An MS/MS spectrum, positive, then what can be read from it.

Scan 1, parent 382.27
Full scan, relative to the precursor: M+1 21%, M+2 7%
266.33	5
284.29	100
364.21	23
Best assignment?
A weak lead: SPBP 18:0;O2, C18H40NO5P, [M+H]+. Retention 76.9 min. CE 35.

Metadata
Listed for the study as a whole: food metagenome, blank sample
Mass spectrometer: LTQ-FT (Thermo Fisher Scientific)
Run details: organism: food metagenome; food: Bread
Title: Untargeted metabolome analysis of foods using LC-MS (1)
